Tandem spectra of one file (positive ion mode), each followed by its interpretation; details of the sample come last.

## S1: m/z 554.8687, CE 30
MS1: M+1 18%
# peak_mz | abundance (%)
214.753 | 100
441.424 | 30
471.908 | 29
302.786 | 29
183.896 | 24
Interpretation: Likely inorganic or metal-containing ion. Retention time: 28.3 min.

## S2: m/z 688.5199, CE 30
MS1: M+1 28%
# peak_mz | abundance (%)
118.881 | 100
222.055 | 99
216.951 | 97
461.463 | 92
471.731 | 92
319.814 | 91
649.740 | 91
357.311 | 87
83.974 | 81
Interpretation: Likely inorganic or metal-containing ion. Retention time: 28.4 min.

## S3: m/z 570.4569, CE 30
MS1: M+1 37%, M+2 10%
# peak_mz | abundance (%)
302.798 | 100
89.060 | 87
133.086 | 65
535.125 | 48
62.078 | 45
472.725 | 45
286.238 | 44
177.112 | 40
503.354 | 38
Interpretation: Tentative composition C29H64NO9+. The call may need more than this one scan. Some main peaks are unassigned, so the spectrum may be mixed. Retention time: 28.5 min.

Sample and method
Mass spectrometer: Thermo Q Exactive HF-X Orbitrap
Preparation in this study: Cells treated 24 h, MTBE/methanol lipid extraction with SPLASH LIPIDOMIX internal standard; reversed phase C30 LC, Q Exactive HF-X, polarity switching, MS 200-1400 m/z.
Study design: Hep3B liver cells expressing wild type or I148M mutant PNPLA3 were grown with or without oleic acid to study effects on the cellular lipidome. The design crosses genotype with oleic acid supplementation, with three biological replicates and technical injections each.
Method: data-dependent MS2, positive mode
Run type: pooled QC
This injection: chromatography: Reversed phase; Thermo Accucore C30 (150 x 2.1mm,2.6um); material: Hep3B Cells
Project: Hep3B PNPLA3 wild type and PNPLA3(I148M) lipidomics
